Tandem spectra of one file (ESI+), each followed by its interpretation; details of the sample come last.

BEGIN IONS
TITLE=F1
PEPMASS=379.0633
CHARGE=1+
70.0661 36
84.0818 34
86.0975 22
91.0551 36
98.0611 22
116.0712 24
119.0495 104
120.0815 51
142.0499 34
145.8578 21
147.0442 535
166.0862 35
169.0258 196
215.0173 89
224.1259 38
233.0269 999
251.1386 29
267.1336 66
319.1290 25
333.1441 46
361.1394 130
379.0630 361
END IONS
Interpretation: Tentatively Coumaroyl + C6H9O8, O=C(C=Cc1ccc(O)cc1)OC(C(=O)O)C(O)C(O)C(O)C(=O)O (C15H16O10, [M+Na]+). Estimated probability 0.64. Observed at 8.6 min.
Peak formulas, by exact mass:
  m/z 379.0630 C15H16NaO10+ (precursor)
  m/z 233.0269 C6H10NaO8+
  m/z 215.0173 C6H8NaO7+
  m/z 169.0258 C9H6NaO2+
  m/z 147.0442 C9H7O2+
  m/z 119.0495 C8H7O+
Possible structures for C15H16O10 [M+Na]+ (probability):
  Coumaroyl + C6H9O8, O=C(C=Cc1ccc(O)cc1)OC(C(=O)O)C(O)C(O)C(O)C(=O)O: 64%
  other: 36%

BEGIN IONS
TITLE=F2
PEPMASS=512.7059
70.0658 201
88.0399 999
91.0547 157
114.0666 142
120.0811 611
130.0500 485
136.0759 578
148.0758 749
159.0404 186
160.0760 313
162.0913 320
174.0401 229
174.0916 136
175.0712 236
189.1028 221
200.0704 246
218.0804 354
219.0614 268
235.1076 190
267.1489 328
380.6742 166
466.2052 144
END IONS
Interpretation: Small ions: 174.0401 C6H8NO5+, 136.0759 C8H10NO+, 130.0500 C5H8NO3+, 120.0811 C8H10N+, 114.0666 C4H8N3O+, 91.0547 C7H7+, 88.0399 C3H6NO2+, 70.0658 C4H8N+. Observed at 8.6 min.

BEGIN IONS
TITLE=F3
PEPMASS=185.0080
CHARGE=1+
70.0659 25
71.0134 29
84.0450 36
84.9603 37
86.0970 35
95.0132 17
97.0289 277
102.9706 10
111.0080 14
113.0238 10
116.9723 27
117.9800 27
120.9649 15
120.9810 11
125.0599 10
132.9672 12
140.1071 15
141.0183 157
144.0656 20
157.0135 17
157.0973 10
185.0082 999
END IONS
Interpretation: Neutral losses: CO2 to 141.0183. Small ions: 157.0135 C6H5O5+, 111.0080 C5H3O3+, 97.0289 C5H5O2+, 95.0132 C5H3O2+, 71.0134 C3H3O2+. Observed at 8.6 min.

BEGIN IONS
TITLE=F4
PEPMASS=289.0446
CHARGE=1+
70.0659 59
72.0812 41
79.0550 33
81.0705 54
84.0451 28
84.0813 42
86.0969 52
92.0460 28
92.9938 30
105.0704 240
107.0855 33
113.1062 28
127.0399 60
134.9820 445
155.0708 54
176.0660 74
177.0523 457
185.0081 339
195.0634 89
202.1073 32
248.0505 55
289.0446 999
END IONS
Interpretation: Small ions: 86.0969 C5H12N+, 84.0813 C5H10N+, 84.0451 C4H6NO+, 81.0705 C6H9+, 79.0550 C6H7+, 72.0812 C4H10N+. Observed at 8.8 min.

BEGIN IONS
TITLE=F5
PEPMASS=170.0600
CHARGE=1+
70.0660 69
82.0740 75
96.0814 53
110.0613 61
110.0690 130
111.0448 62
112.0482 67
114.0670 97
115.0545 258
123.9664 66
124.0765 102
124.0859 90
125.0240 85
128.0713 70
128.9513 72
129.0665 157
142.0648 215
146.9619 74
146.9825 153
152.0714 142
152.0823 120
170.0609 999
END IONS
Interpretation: C11H8NO+; most likely C11H7NO as [M+H]+. No structure assigned. Observed at 8.9 min.

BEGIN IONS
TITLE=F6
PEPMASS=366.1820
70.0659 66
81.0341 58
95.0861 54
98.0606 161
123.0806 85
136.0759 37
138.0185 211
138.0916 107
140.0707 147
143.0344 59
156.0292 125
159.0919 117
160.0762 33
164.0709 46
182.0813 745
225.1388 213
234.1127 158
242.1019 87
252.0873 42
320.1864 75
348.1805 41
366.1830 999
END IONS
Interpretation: C19H26NO6+; most likely C19H25NO6 as [M+H]+. No structure assigned. What was isolated is the M+2 isotope of that ion. Estimated probability 0.77. Observed at 8.9 min.

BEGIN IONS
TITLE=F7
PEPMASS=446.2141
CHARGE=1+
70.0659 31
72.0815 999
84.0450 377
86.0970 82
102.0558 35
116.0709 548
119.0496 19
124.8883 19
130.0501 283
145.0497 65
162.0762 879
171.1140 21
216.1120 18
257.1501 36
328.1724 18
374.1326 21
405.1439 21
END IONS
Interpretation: Small ions: 145.0497 C6H9O4+, 130.0501 C5H8NO3+, 116.0709 C5H10NO2+, 86.0970 C5H12N+, 84.0450 C4H6NO+, 72.0815 C4H10N+. Formula candidates: C22H33NNaO7+, score 0.24. Observed at 9.0 min.

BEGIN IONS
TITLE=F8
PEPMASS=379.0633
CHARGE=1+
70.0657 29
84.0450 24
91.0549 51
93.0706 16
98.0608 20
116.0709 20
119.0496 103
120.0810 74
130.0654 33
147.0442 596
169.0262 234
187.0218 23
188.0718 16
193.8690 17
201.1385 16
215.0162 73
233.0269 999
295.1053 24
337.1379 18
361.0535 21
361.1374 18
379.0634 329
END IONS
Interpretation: Tentatively Coumaroyl + C6H9O8, O=C(C=Cc1ccc(O)cc1)OC(C(=O)O)C(O)C(O)C(O)C(=O)O (C15H16O10, [M+Na]+). Estimated probability 0.65. Observed at 9.0 min.
Peak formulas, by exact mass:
  m/z 379.0634 C15H16NaO10+ (precursor)
  m/z 233.0269 C6H10NaO8+
  m/z 215.0162 C6H8NaO7+
  m/z 169.0262 C9H6NaO2+
  m/z 147.0442 C9H7O2+
  m/z 119.0496 C8H7O+
  m/z 91.0549 C7H7+
Possible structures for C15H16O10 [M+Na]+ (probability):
  Coumaroyl + C6H9O8, O=C(C=Cc1ccc(O)cc1)OC(C(=O)O)C(O)C(O)C(O)C(=O)O: 65%
  other: 35%

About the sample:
MS platform: Q Exactive
Study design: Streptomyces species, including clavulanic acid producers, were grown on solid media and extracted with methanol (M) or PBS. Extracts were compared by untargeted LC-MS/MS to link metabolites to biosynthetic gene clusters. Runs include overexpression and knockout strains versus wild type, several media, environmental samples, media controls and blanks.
Run type: blank
Dataset: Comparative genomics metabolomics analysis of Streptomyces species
